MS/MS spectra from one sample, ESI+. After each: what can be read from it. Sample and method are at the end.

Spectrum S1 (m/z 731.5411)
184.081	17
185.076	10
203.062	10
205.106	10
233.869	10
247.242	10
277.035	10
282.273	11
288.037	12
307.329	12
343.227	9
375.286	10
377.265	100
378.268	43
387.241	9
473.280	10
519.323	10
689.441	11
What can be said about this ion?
Ion formula C42H76NaO8+; adduct and structure open. A better scan would help confirm this. Some main peaks are unassigned, so the spectrum may be mixed. It comes off at 484 s.

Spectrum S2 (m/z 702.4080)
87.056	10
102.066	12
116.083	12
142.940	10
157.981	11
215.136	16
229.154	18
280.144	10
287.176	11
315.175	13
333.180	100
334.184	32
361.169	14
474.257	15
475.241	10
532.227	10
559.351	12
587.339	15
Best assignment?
Small ions: 102.066 C3H8N3O+, 87.056 C3H7N2O+. Formula: undetermined. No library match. It comes off at 357 s.

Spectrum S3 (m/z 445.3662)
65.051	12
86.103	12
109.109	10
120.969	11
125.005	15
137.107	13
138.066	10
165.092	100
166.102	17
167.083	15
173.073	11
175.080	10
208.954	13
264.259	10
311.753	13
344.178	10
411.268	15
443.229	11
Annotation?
Best ion formula, uncertain: C29H49O3+. A better scan would help confirm this. Some main peaks are unassigned, so the spectrum may be mixed. It comes off at 413 s.

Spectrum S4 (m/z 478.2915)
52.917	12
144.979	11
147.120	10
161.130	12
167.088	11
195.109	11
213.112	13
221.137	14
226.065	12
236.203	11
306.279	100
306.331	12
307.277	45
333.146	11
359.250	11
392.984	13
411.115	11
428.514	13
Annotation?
Best ion formula, uncertain: C23H45NO7P+. It comes off at 384 s.

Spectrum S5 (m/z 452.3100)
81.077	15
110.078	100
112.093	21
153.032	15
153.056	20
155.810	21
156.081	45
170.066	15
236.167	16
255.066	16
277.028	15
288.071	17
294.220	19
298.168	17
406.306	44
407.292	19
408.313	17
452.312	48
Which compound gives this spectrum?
Losses from the precursor: CH2O2 to 406.306. Small ions: 156.081 C11H10N+. Formula: undetermined. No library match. It comes off at 279 s.

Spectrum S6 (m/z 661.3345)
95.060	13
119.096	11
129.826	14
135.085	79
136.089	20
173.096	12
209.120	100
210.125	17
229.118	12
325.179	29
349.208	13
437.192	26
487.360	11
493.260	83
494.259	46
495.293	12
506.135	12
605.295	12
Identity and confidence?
Best ion formula, uncertain: C39H49O9+. A better scan would help confirm this. It comes off at 374 s.

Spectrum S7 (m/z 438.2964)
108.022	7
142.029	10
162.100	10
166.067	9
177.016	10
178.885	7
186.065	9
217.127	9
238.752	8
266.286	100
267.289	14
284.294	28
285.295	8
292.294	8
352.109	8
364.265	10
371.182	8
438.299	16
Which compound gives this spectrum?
Tentatively the lipid LPE O-16:1 (C21H44NO6P, [M+H]+). It comes off at 415 s.
Peak assignments: 438.299 C21H45NO6P+ (precursor) | 284.294 C18H38NO+ | 266.286 C18H36N+

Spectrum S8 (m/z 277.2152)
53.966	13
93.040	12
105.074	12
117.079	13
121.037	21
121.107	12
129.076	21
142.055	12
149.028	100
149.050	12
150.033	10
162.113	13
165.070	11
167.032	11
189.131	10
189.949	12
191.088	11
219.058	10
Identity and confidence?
Formula: undetermined. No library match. It comes off at 453 s.

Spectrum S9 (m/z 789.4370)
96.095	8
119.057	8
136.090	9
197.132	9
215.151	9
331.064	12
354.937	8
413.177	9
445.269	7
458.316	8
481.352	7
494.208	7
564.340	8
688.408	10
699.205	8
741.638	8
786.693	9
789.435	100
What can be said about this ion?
Ion formula C41H66NaO13+; adduct and structure open. A better scan would help confirm this. It comes off at 343 s.

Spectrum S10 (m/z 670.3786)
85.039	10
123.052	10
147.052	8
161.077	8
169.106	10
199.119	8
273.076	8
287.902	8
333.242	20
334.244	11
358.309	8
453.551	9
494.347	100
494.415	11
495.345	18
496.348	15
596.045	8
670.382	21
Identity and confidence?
Losses from the precursor: C6H8O6 to 494.347. Small ions: 85.039 C3H5N2O+. Formula: undetermined. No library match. It comes off at 321 s.

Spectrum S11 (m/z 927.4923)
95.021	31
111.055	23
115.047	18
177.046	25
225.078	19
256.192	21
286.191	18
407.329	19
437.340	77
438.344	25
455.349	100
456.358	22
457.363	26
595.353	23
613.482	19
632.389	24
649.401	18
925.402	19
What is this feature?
Ion formula C47H75O18+; adduct and structure open. A better scan would help confirm this. It comes off at 301 s.

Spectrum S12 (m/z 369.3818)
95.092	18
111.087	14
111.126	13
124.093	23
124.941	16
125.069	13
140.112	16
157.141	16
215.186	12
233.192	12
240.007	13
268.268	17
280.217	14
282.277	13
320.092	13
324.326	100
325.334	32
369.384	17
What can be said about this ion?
Best ion formula, uncertain: C23H49N2O+. A better scan would help confirm this. Some main peaks are unassigned, so the spectrum may be mixed. It comes off at 491 s.

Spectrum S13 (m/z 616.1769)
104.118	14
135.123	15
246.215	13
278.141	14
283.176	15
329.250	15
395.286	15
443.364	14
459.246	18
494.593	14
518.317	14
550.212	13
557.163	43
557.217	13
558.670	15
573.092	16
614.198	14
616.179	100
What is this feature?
Small ions: 104.118 C4H14N3+. Formula: undetermined. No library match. It comes off at 407 s.

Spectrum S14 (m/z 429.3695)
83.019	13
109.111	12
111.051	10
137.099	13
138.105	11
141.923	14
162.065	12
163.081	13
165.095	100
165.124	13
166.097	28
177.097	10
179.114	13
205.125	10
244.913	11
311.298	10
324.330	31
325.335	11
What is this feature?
Best ion formula, uncertain: C29H49O2+. A better scan would help confirm this. Some main peaks are unassigned, so the spectrum may be mixed. It comes off at 466 s.

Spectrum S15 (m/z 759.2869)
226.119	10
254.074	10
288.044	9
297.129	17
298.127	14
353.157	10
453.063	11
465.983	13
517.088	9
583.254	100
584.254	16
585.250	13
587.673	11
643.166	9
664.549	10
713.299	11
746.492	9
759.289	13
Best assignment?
Losses from the precursor: C6H8O6 to 583.254. Ranked ion formulas (unconfirmed): C42H44N2NaO10+ (75% of fragment height). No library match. It comes off at 304 s.

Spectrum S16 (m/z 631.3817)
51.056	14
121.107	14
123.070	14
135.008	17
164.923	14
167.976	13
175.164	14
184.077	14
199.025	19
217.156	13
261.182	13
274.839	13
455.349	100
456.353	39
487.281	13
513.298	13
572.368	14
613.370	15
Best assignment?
Best ion formula, uncertain: C34H56NaO9+. It comes off at 457 s.

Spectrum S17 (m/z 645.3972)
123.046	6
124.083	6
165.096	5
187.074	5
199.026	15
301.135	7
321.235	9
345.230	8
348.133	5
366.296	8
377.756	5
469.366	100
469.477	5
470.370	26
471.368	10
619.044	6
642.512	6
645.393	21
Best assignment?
Best ion formula, uncertain: C35H58NaO9+. A better scan would help confirm this. It comes off at 466 s.
Peak assignments: 645.393 C35H58NaO9+ (precursor) | 469.366 C29H50NaO3+ | 187.074 C12H11O2+

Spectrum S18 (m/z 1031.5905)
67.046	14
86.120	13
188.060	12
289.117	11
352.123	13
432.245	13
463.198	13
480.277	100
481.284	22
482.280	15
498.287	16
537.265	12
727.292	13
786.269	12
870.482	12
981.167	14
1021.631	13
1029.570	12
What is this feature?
Best ion formula, uncertain: C52H91N2O14S2+. It comes off at 268 s.
Peak assignments: 870.482 C45H76NO11S2+ | 727.292 C31H53NO14S2+• | 432.245 C17H38NO11+ | 289.117 C15H17N2O4+

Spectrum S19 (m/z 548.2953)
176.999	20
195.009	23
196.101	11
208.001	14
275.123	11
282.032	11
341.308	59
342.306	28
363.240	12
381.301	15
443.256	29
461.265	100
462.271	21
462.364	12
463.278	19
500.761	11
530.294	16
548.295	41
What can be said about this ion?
Tentatively the lipid LPS 18:0 (C24H48NO9P, [M+Na]+). It comes off at 442 s.
Peak assignments: 548.295 C24H48NNaO9P+ (precursor) | 463.278 C21H45NaO7P+ (C3H3NO2 lost) | 443.256 C23H40O6P+ | 381.301 C23H41O4+

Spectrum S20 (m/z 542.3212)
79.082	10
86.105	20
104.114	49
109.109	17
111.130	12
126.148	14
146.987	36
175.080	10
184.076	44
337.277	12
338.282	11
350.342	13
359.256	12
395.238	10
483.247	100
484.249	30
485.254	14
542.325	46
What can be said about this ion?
Tentatively the lipid LPC 18:2 (C26H50NO7P, [M+Na]+). It comes off at 395 s.
Peak assignments: 542.325 C26H50NNaO7P+ (precursor) | 483.247 C23H41NaO7P+ (C3H9N lost) | 350.342 C23H44NO+ | 337.277 C24H35N+• | 184.076 C12H10NO+

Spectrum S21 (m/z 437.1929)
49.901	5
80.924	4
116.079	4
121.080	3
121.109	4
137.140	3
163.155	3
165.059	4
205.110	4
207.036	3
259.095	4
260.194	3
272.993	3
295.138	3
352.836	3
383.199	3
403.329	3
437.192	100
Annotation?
Best ion formula, uncertain: C24H30NaO6+. A better scan would help confirm this. It comes off at 371 s.

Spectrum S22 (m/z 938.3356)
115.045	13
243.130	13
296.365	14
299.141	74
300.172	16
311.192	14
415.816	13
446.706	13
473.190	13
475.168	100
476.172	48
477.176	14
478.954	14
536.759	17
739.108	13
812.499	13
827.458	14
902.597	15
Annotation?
Best ion formula, uncertain: C45H53N4O18+. What was isolated is the M+1 isotope of that ion. It comes off at 309 s.

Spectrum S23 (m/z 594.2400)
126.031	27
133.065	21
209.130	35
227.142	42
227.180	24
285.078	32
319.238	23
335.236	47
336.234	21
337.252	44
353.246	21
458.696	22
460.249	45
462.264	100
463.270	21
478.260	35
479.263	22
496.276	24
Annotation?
Best ion formula, uncertain: C26H44NO10S2+. Likely class: Steroids and steroid derivatives. It comes off at 257 s.
Candidates for C26H43NO10S2 [M+H]+, with the chance of each: 20% Taurocholenate sulfate, CC(C=CC(=O)NCCS(=O)(=O)O)C1CCC2C3C(O)CC4CC(OS(=O)(=O)O)CCC4(C)C3CC(O)C12C | 5% CC(CCC(=O)NCCS(=O)(=O)O)C1CCC2C3C(O)C=C4CC(OS(=O)(=O)O)CCC4(C)C3CC(O)C12C | 75% other
Peak assignments: 479.263 C26H39O8+ | 460.249 C23H40O7S+• | 353.246 C24H33O2+ | 337.252 C24H33O+ | 335.236 C24H31O+ | 227.180 C17H23+ | 227.142 C16H19O+ | 133.065 C9H9O+ | 126.031 C6H6O3+•

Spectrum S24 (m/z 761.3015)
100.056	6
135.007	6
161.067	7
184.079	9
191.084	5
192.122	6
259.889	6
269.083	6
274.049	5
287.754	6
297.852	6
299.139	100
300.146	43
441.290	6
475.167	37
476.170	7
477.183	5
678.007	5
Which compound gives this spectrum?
Best ion formula, uncertain: C39H45N4O12+. It comes off at 353 s.
Candidates for C39H44N4O12 [M+H]+, with the chance of each: 20% Bilirubin glucuronide, C=CC1=C(C)C(=Cc2[nH]c(Cc3[nH]c(C=C4NC(=O)C(C)=C4C=C)c(C)c3CCC(=O)O)c(CCC(=O)OC3OC(C(=O)O)C(O)C(O)C3O)c2C)NC1=O | 10% mono(glucosyluronic acid)bilirubin, C=CC1=C(C)C(=Cc2[nH]c(Cc3[nH]c(C=C4NC(=O)C(C)=C4C=C)c(C)c3CCC(=O)OC3OC(C(=O)O)C(O)C(O)C3O)c(CCC(=O)O)c2C)NC1=O | 5% C=CC1=C(C)C(=Cc2[nH]c(Cc3[nH]c(C=C4NC(=O)C(C)=C4C=C)c(C)c3CCC(=O)O)c(CCC(=O)OC3C(O)OC(C(=O)O)C(O)C3O)c2C)NC1=O | 3% C=CC1=C(C)C(=Cc2[nH]c(Cc3[nH]c(C=C4NC(=O)C(C)=C4C=C)c(C)c3CCC(=O)OC3C(O)C(O)OC(C(=O)O)C3O)c(CCC(=O)O)c2C)NC1=O | 3% C=CC1=C(C)C(=CC2=NC(Cc3[nH]c(C=C4NC(=O)C(C)=C4C=C)c(C)c3CCC(=O)OC3OC(C(=O)O)C(O)C(O)C3O)C(CCC(=O)O)=C2C)NC1=O | 59% other
Peak assignments: 300.146 C17H20N2O3+• | 299.139 C17H19N2O3+ | 269.083 C17H9N4+ | 191.084 C15H11+ | 161.067 C4H9N4O3+

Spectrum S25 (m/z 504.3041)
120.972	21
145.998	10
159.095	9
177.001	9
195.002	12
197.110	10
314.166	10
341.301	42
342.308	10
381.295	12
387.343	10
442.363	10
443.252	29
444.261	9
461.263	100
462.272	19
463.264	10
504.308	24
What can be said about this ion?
Tentatively the lipid LPE 18:0 (C23H48NO7P, [M+Na]+). It comes off at 446 s.
Peak assignments: 504.308 C23H48NNaO7P+ (precursor) | 461.263 C21H43NaO7P+ (C2H5N lost) | 443.252 C21H41NaO6P+ (C2H7NO lost) | 381.295 C21H42NaO4+ | 145.998 C2H6NNaO3P+

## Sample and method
Source: Mus musculus
MS platform: maXis
Preparation in this study: Tissue and swab extracts in ethanol-water (9:1) or methanol-water (1:1) with sulfa drug internal standards; reverse phase C18 LC-MS, ESI positive, maXis impact HD QTOF.
This injection: extract: ethanol-water (9:1); sex: female; method: extraction ethanol-water (9:1); C18 positive ESI; genotype: germ free; health: healthy
Dataset: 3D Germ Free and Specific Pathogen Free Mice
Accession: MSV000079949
